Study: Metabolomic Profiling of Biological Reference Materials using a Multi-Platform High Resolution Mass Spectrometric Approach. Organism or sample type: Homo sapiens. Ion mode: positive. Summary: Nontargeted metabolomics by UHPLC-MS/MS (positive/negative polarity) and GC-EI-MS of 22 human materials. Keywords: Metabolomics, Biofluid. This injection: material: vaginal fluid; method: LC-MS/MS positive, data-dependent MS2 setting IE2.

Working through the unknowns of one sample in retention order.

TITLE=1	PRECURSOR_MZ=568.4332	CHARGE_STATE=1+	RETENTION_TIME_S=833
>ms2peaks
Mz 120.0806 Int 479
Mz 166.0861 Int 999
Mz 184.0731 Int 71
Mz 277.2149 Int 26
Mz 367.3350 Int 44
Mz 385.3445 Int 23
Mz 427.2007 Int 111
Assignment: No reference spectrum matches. Tentative formulas, best first: C36H58NO4+, score 0.30. Fragments with one fitting formula: 120.0806 C8H10N+.

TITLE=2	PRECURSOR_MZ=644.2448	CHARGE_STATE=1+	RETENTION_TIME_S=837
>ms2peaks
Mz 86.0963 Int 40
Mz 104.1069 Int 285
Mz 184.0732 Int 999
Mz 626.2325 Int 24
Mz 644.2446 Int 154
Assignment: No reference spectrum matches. Tentative formulas, best first: C31H38N3O12+, score 0.09. Fragments with one fitting formula: 104.1069 C5H14NO+.

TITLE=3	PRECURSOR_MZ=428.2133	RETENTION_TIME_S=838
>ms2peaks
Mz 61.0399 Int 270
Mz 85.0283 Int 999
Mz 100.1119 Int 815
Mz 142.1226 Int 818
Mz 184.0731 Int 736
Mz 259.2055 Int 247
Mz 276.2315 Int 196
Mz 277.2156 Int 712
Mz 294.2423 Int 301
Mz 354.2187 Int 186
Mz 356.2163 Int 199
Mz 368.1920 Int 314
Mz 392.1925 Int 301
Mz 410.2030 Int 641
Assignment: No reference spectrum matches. No confident formula. Losses from the precursor: H2O to 410.2030, 2 H2O to 392.1925, C2H4O2 to 368.1920. Fragments with one fitting formula: 142.1226 C8H16NO+, 100.1119 C6H14N+, 85.0283 C4H5O2+.

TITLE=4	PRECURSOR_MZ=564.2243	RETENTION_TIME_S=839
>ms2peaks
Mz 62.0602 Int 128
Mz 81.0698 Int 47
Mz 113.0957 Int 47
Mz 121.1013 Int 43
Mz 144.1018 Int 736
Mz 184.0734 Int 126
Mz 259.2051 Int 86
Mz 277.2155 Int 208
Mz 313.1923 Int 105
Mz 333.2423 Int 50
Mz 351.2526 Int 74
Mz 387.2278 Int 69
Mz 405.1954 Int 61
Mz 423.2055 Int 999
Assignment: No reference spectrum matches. No confident formula. Losses from the precursor: C2H8NO4P to 423.2055. Fragments with one fitting formula: 144.1018 C7H14NO2+, 62.0602 C2H8NO+.

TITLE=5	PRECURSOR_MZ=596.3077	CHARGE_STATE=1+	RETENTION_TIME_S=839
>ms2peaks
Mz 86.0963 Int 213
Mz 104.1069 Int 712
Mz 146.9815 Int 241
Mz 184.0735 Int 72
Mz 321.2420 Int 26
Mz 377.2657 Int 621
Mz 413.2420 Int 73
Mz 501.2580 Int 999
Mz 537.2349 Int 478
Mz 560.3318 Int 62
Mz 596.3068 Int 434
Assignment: Ion formula probably C26H53ClNNaO8P+. This ion alone may not settle the call. Estimated probability 0.87.
Assigned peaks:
  596.3068: precursor
  560.3318: C26H52NNaO8P+ (loss of HCl)
  537.2349: C23H44ClNaO8P+ (loss of C3H9N)
  104.1069: C5H14NO+
  86.0963: C5H12N+

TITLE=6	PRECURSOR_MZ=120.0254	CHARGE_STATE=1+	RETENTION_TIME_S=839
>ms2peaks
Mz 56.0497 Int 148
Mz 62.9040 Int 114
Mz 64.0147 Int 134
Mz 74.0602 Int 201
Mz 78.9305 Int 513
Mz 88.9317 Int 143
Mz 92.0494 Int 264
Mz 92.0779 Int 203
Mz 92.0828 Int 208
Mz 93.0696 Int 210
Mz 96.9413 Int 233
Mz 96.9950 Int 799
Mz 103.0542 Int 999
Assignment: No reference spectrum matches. No confident formula.

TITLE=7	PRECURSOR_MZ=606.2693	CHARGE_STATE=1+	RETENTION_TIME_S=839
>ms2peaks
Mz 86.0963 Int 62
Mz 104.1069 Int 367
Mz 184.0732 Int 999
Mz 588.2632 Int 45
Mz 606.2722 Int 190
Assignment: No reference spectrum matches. No confident formula. Fragments with one fitting formula: 104.1069 C5H14NO+, 86.0963 C5H12N+.

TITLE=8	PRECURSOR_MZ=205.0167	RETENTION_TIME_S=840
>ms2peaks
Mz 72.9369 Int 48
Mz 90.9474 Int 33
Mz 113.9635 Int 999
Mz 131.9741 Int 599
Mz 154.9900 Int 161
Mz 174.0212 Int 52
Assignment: Reads as inorganic or metal-containing ion. Estimated probability 0.80.

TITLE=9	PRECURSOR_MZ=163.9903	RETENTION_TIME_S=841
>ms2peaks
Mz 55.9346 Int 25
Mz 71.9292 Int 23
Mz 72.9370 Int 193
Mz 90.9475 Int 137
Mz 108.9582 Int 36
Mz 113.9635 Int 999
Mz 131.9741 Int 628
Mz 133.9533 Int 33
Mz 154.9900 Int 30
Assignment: Reads as inorganic or metal-containing ion. Estimated probability 0.80.

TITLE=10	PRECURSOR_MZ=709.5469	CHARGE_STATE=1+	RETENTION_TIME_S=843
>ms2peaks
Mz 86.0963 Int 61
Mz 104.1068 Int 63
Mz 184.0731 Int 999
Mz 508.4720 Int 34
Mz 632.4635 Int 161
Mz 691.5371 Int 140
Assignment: Tentatively the lipid PC 29:0 (C37H74NO8P, [M+NH4]+). Estimated probability 0.54.
Assigned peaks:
  691.5371: C37H76N2O7P+ (loss of H2O)
  632.4635: C34H67NO7P+ (loss of C3H11NO)
  184.0731: C5H15NO4P+
  104.1068: C5H14NO+
  86.0963: C5H12N+

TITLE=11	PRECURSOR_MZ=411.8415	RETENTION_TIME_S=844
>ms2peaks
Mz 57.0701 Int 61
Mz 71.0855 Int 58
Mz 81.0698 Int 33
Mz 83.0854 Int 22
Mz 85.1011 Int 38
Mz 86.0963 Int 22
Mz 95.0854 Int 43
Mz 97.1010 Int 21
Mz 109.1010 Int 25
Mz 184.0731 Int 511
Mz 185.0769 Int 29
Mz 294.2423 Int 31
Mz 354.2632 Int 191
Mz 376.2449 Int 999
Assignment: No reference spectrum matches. No confident formula. Fragments with one fitting formula: 71.0855 C5H11+, 57.0701 C4H9+.

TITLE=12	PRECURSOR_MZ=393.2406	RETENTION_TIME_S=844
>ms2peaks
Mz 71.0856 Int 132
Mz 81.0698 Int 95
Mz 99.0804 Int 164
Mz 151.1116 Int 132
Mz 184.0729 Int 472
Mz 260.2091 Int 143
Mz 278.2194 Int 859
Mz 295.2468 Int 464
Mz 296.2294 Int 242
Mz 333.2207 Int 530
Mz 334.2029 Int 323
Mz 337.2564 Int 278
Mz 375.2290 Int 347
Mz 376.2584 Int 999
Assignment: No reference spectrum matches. No confident formula. Losses from the precursor: C2H4O2 to 333.2207. Fragments with one fitting formula: 151.1116 C10H15O+, 99.0804 C6H11O+, 81.0698 C6H9+, 71.0856 C5H11+.

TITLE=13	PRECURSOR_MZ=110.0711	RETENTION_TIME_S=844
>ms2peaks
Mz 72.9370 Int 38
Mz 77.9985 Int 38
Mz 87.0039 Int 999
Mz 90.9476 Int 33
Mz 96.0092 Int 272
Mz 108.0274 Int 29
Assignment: Ion formula probably C5H8N3+. Possibly formed in the source. Some main peaks are unassigned, so the spectrum may be mixed.

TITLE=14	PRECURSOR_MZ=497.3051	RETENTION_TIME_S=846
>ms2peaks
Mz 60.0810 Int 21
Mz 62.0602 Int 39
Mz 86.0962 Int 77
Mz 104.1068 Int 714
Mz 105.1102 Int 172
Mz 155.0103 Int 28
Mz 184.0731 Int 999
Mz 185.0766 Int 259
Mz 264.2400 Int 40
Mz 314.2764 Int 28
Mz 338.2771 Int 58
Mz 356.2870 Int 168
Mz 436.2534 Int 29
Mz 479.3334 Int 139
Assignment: Ion formula probably C23H47NO8P+. What was isolated is the M+1 isotope of that ion. Estimated probability 0.54.

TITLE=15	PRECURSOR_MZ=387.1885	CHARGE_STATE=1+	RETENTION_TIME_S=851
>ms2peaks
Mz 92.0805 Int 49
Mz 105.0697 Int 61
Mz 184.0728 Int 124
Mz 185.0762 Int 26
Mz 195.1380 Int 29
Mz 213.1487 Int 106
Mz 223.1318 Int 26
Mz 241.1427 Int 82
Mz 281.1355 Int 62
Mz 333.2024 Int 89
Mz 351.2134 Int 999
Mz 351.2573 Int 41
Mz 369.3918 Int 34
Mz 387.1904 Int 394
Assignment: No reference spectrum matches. No confident formula. Losses from the precursor: HCl to 351.2134. Fragments with one fitting formula: 105.0697 C8H9+.

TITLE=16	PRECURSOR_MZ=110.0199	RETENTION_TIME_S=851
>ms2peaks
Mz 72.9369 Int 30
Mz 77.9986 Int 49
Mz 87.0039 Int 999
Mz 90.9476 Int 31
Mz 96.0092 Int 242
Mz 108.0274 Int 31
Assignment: Likely magnesium adduct ion: MgC2H4N3O+. Estimated probability 0.92.

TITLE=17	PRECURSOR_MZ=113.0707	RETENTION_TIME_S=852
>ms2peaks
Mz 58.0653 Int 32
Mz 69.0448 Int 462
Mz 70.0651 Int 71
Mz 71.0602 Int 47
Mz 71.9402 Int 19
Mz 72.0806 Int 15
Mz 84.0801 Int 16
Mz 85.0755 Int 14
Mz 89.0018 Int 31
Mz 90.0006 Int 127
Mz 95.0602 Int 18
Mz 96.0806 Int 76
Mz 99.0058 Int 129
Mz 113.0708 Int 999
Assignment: Ion C5H9N2O+, likely [M+H]+ of C5H8N2O; structure open. Estimated probability 0.88.
Candidates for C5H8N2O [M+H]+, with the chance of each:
  OCCn1ccnc1: 0.45
  something else: 0.55
Assigned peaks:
  113.0708: precursor
  71.0602: C3H7N2+ (loss of C2H2O)
  70.0651: C4H8N+ (loss of HNCO)
  69.0448: C3H5N2+ (loss of C2H4O)
  58.0653: C3H8N+ (loss of C2HNO)

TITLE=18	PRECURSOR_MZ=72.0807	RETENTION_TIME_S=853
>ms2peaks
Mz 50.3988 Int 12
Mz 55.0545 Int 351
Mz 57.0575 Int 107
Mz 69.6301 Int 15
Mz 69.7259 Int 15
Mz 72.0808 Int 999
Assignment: The ion is C4H10N+. Estimated probability 1.00.
Assigned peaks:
  72.0808: precursor
  55.0545: C4H7+ (loss of NH3)

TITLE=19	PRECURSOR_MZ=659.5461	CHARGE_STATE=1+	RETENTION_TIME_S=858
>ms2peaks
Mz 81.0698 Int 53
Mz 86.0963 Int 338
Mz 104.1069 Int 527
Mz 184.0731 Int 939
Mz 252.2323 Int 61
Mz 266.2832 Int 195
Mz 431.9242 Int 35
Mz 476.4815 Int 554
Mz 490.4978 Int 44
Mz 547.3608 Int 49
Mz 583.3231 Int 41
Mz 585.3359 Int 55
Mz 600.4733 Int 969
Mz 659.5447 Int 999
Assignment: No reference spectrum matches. Tentative formulas, best first: C37H76N2O5P+, score 0.12. Losses from the precursor: C3H9N to 600.4733. Fragments with one fitting formula: 104.1069 C5H14NO+, 86.0963 C5H12N+, 81.0698 C6H9+.

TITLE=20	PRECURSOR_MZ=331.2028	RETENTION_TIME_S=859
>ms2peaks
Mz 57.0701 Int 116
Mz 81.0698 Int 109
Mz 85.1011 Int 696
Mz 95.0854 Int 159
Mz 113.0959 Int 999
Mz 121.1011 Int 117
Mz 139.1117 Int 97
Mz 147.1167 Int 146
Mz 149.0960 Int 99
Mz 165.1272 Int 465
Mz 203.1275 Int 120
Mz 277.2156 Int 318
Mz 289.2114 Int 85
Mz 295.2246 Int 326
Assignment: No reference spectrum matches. Tentative formulas, best first: C19H32KO2+, score 0.12. Fragments with one fitting formula: 165.1272 C11H17O+, 149.0960 C10H13O+, 147.1167 C11H15+, 139.1117 C9H15O+, 121.1011 C9H13+, 113.0959 C7H13O+, 95.0854 C7H11+, 85.1011 C6H13+, 81.0698 C6H9+, 57.0701 C4H9+.

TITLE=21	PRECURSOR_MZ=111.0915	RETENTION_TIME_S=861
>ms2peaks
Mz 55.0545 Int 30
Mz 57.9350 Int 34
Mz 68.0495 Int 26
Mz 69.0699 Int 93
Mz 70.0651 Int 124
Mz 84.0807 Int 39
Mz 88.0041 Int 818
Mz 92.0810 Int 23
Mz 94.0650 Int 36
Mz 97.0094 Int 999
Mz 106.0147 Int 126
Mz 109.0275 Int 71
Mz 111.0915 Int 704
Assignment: The ion is C6H11N2+. This scan alone may not settle the call. Some main peaks are unassigned, so the spectrum may be mixed.

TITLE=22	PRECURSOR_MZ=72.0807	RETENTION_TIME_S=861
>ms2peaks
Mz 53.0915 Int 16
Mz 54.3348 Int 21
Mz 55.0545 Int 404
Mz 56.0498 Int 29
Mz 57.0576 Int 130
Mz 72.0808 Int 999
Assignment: Ion formula probably C4H10N+. Estimated probability 0.87.
Assigned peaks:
  72.0808: precursor
  56.0498: C3H6N+ (loss of CH4)
  55.0545: C4H7+ (loss of NH3)

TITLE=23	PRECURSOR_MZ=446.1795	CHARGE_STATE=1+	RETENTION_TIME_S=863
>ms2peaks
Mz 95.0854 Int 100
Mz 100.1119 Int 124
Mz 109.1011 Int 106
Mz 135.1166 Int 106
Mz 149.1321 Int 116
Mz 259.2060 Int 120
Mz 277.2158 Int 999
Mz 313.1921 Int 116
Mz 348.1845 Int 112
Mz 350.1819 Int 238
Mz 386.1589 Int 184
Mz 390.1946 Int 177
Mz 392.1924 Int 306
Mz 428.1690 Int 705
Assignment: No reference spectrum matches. No confident formula. Losses from the precursor: H2O to 428.1690, C2H4O2 to 386.1589. Fragments with one fitting formula: 149.1321 C11H17+, 135.1166 C10H15+, 109.1011 C8H13+, 100.1119 C6H14N+, 95.0854 C7H11+.

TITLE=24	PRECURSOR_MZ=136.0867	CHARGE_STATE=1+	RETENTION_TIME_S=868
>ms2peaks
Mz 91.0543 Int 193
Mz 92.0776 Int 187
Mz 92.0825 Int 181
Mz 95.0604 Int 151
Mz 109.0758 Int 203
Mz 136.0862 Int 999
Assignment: The ion is C7H10N3+.

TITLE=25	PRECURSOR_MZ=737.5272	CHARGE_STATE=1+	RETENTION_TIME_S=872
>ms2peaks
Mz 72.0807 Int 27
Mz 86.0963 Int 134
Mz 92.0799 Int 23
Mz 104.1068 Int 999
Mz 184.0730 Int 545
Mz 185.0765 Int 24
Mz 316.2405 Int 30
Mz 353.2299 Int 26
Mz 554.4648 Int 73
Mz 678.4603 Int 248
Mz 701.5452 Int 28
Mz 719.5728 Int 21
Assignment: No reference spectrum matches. No confident formula. Fragments with one fitting formula: 104.1068 C5H14NO+, 86.0963 C5H12N+.

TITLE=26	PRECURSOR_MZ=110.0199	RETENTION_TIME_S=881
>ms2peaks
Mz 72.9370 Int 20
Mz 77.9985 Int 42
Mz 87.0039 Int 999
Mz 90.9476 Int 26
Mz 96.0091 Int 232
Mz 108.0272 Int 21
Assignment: Likely magnesium adduct ion: MgC2H4N3O+. Estimated probability 0.92.

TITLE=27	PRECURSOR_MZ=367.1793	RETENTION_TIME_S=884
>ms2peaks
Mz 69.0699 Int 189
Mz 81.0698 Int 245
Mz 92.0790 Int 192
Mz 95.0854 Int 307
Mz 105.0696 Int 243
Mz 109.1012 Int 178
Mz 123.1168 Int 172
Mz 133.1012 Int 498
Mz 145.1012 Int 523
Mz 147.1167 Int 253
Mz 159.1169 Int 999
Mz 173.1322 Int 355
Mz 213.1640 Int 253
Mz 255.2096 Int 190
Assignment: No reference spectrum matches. Tentative formulas, best first: C25H23N2O+, score 0.46; C21H29NaO2P+, score 0.18. Fragments with one fitting formula: 173.1322 C13H17+, 159.1169 C12H15+, 147.1167 C11H15+, 145.1012 C11H13+, 133.1012 C10H13+, 123.1168 C9H15+, 109.1012 C8H13+, 105.0696 C8H9+, 95.0854 C7H11+, 81.0698 C6H9+, 69.0699 C5H9+.

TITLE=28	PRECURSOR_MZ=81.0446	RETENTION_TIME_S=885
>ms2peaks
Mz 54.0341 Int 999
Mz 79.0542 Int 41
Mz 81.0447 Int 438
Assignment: Ion C4H5N2+, likely [M+H]+ of C4H4N2; structure open. Estimated probability 0.75.
Candidates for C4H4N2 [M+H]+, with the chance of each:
  Pyrazine, c1cnccn1: 0.28
  Pyrimidine, c1cncnc1: 0.16
  Pyridazine, c1ccnnc1: 0.05
  something else: 0.51
Assigned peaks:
  81.0447: precursor
  54.0341: C3H4N+ (loss of HCN)

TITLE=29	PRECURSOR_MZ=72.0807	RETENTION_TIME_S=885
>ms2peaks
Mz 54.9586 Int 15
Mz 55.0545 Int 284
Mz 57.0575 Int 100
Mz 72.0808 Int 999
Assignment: Ion C4H10N+, likely [M+H]+ of C4H9N; structure open. Estimated probability 0.98.
Candidates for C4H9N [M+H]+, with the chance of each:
  Pyrrolidine, C1CCNC1: 0.34
  something else: 0.66
Assigned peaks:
  72.0808: precursor
  55.0545: C4H7+ (loss of NH3)
